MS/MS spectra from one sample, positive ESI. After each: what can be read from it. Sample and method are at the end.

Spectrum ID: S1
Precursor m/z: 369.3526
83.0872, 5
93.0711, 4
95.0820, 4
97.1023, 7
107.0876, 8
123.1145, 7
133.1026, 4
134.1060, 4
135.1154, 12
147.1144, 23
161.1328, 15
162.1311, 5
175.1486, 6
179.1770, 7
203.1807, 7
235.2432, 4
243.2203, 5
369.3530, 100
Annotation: Ion formula probably C27H45+. Elutes at 13.3 min.

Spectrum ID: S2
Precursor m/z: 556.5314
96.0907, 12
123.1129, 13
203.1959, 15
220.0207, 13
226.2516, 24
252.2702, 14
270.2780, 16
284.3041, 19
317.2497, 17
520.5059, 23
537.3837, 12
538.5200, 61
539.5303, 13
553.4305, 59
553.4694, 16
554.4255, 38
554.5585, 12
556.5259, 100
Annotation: Precursor loses H2O to 538.5200. No confident formula. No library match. Elutes at 13.1 min.

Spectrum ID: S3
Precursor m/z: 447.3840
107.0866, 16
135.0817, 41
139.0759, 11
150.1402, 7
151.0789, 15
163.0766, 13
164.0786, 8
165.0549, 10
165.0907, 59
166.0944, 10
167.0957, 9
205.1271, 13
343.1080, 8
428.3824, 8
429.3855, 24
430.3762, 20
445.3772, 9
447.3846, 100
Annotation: Ion formula probably C29H51O3+. Elutes at 13.2 min.

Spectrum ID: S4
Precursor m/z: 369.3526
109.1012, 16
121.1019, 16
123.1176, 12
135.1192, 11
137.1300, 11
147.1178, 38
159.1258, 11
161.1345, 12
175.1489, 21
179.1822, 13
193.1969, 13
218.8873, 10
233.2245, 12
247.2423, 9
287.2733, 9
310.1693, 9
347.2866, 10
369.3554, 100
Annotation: Small ions: 109.1012 C8H13+. No confident formula. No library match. Elutes at 13.2 min.

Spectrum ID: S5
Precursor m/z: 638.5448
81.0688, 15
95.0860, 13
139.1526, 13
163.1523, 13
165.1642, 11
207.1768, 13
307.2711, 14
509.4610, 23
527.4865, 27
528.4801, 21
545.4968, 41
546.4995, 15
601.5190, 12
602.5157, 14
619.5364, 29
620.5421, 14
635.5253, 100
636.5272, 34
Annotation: Ion formula probably C39H73O6+. The selected precursor is its M+1 isotope peak. Elutes at 13.2 min.

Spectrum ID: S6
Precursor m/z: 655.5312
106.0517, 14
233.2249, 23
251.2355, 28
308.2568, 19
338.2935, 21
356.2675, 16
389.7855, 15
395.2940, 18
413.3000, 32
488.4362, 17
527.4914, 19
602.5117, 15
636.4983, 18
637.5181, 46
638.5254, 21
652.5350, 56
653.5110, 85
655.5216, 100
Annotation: Precursor loses H2O to 637.5181. No confident formula. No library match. Elutes at 13.2 min.

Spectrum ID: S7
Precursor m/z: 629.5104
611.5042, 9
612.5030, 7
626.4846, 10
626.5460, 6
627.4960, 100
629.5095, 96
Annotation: Ion formula probably C38H70NaO5+. Another ion of the same compound would help confirm this. Elutes at 13.1 min.

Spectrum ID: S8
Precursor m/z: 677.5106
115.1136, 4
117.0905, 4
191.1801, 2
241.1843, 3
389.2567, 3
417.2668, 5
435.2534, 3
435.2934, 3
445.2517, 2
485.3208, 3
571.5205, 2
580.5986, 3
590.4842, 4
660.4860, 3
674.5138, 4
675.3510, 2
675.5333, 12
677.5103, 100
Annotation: Ion formula probably C37H70N2NaO7+. A better scan would help confirm this. Elutes at 13.1 min.

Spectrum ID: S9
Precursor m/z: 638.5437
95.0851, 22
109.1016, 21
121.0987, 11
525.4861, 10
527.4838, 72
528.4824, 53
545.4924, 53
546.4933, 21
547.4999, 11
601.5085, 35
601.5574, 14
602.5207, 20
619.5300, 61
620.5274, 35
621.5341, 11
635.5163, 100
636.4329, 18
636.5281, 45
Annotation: Ion formula probably C39H73O6+. The selected precursor is its M+1 isotope peak. Elutes at 13.1 min.

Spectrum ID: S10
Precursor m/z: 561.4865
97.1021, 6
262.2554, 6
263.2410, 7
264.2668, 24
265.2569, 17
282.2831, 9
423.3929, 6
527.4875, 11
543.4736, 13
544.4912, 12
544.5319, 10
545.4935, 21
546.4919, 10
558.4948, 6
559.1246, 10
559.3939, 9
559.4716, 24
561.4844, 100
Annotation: Ion formula probably C36H65O4+. A better scan would help confirm this. Elutes at 13.2 min.

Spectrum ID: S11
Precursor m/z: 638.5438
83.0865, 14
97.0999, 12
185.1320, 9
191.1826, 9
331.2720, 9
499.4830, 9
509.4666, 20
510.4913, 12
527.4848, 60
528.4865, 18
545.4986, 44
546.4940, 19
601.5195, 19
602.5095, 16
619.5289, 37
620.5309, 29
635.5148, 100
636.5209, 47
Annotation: Ion formula probably C39H73O6+. The selected precursor is its M+1 isotope peak. Elutes at 13.1 min.

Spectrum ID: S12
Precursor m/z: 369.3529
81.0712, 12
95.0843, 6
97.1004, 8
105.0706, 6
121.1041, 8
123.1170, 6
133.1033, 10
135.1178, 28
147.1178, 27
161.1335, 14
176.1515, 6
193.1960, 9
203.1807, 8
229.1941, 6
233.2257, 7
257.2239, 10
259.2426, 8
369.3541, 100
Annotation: Small ions: 123.1170 C9H15+, 97.1004 C7H13+. No confident formula. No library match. Elutes at 13.2 min.

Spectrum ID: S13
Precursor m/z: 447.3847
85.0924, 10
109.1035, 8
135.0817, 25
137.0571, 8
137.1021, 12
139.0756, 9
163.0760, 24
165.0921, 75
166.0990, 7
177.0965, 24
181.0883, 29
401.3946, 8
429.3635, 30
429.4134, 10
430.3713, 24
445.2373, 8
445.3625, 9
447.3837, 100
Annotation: Ion formula C29H51O3+; adduct and structure open. A better scan would help confirm this. Elutes at 13.3 min.

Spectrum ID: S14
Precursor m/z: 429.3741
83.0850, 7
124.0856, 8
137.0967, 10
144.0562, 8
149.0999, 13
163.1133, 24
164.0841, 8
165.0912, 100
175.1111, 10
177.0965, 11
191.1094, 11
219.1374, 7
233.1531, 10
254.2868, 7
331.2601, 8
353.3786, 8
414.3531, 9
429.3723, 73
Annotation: Ion formula probably C29H49O2+. Confidence 0.80. Elutes at 13.3 min.
Peaks: 83.0850 C6H11+; 137.0967 C9H13O+; 165.0912 C10H13O2+; 175.1111 C12H15O+; 219.1374 C14H19O2+; 233.1531 C15H21O2+ loss of C14H28; 429.3723 C29H49O2+ precursor

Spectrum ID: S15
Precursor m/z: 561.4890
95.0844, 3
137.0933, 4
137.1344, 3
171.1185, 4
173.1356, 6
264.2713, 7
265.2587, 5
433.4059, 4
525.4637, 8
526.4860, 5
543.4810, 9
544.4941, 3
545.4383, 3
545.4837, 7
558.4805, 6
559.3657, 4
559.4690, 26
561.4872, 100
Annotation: Ion formula probably C36H65O4+. Elutes at 13.2 min.

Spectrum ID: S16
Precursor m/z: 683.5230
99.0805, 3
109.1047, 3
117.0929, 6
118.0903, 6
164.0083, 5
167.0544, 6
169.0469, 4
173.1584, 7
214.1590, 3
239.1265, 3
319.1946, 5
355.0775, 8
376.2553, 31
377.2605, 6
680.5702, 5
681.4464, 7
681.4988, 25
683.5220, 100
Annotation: Small ions: 99.0805 C6H11O+. No confident formula. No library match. Elutes at 13.2 min.

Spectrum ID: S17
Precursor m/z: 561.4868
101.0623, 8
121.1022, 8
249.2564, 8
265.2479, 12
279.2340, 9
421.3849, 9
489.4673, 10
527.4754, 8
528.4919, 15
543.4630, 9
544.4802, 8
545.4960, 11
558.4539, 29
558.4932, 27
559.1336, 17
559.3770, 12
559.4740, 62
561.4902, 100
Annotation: Ion formula probably C36H65O4+. A better scan would help confirm this. Elutes at 13.1 min.

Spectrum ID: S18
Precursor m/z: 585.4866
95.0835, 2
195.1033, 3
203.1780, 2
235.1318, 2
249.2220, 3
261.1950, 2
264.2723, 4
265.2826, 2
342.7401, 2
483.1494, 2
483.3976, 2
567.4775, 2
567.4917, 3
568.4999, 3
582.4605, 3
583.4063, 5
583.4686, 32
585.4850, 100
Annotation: Ion formula C38H65O4+; adduct and structure open. A better scan would help confirm this. Elutes at 13.2 min.

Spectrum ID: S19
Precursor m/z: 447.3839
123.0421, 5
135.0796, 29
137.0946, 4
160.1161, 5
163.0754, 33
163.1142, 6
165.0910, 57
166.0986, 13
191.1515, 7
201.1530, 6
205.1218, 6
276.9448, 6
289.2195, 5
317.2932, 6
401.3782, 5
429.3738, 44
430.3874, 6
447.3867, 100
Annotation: Precursor loses H2O to 429.3738. Formula candidates: C29H51O3+ (56% of fragment height). If right, neutral C29H50O3, [M+H]+. Under C29H51O3+: assigned ions: 429.3738 C29H49O2+, 401.3782 C28H49O+, 205.1218 C13H17O2+, 165.0910 C10H13O2+, 163.0754 C10H11O2+, 135.0796 C9H11O+. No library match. Elutes at 13.3 min.

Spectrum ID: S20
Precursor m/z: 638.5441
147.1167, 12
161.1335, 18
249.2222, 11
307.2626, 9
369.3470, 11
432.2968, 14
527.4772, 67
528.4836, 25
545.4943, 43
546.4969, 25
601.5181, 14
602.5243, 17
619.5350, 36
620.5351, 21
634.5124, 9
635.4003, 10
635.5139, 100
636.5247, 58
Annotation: Ion formula C39H73O6+; adduct and structure open. The selected precursor is its M+1 isotope peak. Elutes at 13.1 min.

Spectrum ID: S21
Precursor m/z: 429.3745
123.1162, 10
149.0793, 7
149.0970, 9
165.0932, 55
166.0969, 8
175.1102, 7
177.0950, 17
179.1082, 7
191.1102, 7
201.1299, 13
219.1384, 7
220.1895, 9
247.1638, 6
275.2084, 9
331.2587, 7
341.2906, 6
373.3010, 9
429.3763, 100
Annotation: Small ions: 123.1162 C9H15+. No confident formula. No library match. Elutes at 13.2 min.

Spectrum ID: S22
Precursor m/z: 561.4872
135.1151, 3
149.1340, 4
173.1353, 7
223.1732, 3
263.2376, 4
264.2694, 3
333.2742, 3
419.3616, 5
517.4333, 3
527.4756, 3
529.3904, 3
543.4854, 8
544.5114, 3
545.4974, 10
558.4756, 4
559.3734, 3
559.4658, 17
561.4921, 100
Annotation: No confident formula. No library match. Elutes at 13.2 min.

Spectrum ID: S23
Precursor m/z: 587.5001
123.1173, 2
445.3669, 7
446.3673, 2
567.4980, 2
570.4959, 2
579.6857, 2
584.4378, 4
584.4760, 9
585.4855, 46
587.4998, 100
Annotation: Small ions: 123.1173 C9H15+. Formula candidates: C33H67N2O6+ (43% of fragment height). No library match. Elutes at 13.3 min.

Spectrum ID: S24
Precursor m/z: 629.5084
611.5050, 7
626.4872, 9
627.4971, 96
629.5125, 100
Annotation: Ion formula probably C38H70NaO5+. Elutes at 13.1 min.

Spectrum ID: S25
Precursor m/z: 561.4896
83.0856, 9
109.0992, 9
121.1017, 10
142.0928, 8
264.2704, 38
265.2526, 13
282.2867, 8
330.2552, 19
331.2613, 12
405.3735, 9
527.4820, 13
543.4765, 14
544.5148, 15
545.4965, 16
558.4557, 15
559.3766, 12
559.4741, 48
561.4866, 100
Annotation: Ion formula probably C36H65O4+. A better scan would help confirm this. Elutes at 13.3 min.

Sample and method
Source: Mus musculus
Acquired on: maXis
Preparation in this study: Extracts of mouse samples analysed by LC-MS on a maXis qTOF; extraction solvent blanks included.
Sample: model: STAM; genotype: Cd8a knockout
Data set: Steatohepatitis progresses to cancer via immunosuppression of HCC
Keywords: HCC, NAFLD, NASH
Repository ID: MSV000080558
